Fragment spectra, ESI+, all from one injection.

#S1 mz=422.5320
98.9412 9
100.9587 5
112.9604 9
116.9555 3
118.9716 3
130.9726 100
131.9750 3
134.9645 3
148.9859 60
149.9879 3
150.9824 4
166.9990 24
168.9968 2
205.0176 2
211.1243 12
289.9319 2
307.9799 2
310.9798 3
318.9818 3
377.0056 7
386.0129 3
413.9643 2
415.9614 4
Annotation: Likely inorganic or metal-containing ion. Retention time: 11 s.

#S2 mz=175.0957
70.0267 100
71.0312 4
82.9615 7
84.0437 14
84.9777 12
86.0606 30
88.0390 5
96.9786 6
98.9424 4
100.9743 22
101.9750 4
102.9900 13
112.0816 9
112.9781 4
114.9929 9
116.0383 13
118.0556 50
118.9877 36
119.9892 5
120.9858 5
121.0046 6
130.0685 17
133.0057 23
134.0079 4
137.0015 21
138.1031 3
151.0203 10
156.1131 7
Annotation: Unassigned. Retention time: 14 s.

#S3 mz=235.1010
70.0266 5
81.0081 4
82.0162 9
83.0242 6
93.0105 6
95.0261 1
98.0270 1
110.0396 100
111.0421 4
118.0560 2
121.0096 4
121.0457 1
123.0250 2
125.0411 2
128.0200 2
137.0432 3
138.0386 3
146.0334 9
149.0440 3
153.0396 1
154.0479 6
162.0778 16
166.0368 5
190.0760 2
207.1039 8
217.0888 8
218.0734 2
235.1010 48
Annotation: No annotation. Retention time: 17 s.

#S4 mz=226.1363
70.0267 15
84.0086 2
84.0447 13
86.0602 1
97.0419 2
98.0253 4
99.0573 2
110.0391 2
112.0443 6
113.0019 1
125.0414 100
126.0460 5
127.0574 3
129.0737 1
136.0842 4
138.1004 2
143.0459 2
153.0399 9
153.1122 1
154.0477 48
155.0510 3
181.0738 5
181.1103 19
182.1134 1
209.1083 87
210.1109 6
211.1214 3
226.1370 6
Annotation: Precursor loses NH3 to 209.1083. Retention time: 22 s.

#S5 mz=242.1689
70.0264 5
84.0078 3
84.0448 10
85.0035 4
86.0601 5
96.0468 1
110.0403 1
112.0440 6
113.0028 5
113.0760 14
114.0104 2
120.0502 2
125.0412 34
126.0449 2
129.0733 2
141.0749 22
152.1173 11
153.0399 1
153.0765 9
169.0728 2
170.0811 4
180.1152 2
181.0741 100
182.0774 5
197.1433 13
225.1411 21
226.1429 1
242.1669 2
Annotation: Precursor loses NH3 to 225.1411. Retention time: 32 s.

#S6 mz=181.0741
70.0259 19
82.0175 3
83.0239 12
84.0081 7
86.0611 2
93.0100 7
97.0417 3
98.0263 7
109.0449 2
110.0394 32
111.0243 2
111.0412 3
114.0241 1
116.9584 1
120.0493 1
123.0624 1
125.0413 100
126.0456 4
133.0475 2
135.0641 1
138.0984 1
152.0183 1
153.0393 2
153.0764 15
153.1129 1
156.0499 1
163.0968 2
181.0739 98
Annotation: Not annotated. Retention time: 33 s.

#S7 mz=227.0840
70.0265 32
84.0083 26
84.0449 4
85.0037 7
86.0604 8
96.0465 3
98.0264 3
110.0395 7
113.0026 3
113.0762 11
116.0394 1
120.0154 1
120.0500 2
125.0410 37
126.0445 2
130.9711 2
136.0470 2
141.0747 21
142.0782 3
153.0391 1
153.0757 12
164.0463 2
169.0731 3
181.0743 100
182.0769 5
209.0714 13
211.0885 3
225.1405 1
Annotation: Low-mass fragments fit 153.0757 C5H13O5+, 86.0604 C4H8NO+, 84.0083 C3H2NO2+. Retention time: 34 s.

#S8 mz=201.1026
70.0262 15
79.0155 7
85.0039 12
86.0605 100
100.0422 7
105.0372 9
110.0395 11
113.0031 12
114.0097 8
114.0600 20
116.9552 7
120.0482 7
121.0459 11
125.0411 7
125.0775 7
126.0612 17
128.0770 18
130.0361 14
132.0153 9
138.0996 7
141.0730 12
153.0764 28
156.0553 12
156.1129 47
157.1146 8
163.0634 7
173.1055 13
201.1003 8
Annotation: Precursor loses C3H9NO2 to 110.0395. Low-mass fragments fit 156.0553 C9H6N3+. Retention time: 35 s.

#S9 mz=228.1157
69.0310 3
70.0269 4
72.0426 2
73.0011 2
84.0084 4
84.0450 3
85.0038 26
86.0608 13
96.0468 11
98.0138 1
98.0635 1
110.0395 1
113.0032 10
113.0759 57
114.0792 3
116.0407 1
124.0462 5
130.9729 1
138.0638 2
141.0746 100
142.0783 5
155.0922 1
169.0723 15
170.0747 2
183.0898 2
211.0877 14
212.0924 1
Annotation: Precursor loses NH3 to 211.0877. Retention time: 43 s.

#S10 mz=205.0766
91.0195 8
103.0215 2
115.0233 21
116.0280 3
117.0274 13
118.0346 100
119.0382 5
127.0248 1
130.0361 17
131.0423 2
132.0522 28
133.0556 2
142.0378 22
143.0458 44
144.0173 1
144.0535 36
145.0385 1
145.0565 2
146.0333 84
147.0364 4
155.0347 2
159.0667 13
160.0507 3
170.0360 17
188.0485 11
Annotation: Precursor loses NH3 to 188.0485. Retention time: 46 s.

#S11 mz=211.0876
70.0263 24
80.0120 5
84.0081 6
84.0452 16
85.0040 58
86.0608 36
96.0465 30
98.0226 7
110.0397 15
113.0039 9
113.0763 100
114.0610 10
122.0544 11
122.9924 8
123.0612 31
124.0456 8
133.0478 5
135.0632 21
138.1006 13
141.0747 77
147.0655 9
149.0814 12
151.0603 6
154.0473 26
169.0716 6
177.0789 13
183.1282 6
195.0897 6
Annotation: No annotation. Retention time: 47 s.

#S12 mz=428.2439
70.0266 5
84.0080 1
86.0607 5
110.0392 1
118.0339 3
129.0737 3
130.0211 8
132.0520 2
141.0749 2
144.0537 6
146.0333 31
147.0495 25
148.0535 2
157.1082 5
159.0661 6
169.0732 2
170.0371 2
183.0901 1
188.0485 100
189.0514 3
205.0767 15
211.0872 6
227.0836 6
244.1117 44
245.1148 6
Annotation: Low-mass fragments fit 159.0661 C8H7N4+, 157.1082 C6H13N4O+. Retention time: 53 s.

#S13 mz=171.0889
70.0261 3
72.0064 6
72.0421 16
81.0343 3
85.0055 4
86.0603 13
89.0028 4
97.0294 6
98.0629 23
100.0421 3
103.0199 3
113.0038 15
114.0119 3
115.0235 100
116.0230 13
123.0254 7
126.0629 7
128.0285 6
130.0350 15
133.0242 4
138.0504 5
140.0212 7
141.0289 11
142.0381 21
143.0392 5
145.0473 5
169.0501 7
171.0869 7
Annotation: Low-mass fragments fit 86.0603 C4H8NO+. Retention time: 54 s.

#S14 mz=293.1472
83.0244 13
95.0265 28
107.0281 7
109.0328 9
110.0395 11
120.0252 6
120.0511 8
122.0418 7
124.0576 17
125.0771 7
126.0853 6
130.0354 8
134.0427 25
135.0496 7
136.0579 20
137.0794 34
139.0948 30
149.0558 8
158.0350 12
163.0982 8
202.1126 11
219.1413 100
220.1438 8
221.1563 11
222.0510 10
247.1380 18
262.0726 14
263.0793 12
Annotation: Low-mass fragments fit 163.0982 C8H11N4+, 83.0244 C3H3N2O+. Retention time: 60 s.

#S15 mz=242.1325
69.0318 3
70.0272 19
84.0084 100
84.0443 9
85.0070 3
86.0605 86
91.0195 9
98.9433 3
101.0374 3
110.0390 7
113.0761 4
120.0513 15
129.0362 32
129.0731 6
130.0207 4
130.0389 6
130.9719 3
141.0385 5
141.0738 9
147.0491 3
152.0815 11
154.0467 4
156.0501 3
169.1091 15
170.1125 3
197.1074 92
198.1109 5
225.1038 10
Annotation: Low-mass fragments fit 152.0815 C7H10N3O+, 86.0605 C4H8NO+, 84.0443 C4H6NO+. Retention time: 61 s.

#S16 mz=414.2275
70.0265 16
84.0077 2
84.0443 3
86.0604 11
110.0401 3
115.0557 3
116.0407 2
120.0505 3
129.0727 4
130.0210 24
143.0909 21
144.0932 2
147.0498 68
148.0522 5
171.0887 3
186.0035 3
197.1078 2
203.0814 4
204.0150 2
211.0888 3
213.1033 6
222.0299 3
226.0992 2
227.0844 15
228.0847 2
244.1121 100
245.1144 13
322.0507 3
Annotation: Probably not a sample metabolite as such: magnesium adduct ion, MgC18H36N3O4S+. Retention time: 61 s.

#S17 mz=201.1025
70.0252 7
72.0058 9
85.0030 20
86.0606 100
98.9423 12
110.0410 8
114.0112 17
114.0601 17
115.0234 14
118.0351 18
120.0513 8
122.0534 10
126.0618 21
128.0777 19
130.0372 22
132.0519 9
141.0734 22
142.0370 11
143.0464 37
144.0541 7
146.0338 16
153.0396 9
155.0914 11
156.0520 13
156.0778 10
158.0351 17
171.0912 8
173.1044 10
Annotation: Low-mass fragments fit 171.0912 C11H11N2+. Retention time: 63 s.

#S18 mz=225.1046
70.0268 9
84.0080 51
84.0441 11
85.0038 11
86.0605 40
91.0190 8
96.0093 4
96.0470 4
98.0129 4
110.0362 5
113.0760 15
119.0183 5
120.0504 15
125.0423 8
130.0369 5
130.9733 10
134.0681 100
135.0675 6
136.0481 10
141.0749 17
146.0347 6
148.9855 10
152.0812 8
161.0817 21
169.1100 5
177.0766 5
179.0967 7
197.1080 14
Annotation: Low-mass fragments fit 86.0605 C4H8NO+, 84.0441 C4H6NO+. Retention time: 73 s.

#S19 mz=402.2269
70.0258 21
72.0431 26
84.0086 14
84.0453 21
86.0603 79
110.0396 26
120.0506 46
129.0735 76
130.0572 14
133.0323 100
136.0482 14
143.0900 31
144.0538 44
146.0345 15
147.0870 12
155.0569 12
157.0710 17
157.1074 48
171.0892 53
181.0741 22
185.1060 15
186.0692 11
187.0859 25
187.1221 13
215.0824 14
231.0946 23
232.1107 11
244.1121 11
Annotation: Low-mass fragments fit 146.0345 C7H4N3O+, 86.0603 C4H8NO+. Retention time: 79 s.

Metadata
Source given for the study: Skin microbe isolates
Acquired on: impact HD
Preparation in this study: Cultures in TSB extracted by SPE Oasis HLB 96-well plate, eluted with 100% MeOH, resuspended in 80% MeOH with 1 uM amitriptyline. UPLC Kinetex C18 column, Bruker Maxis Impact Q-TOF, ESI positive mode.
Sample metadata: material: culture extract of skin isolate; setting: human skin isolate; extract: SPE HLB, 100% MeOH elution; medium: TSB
Title: Human Skin Microbiome Isolates
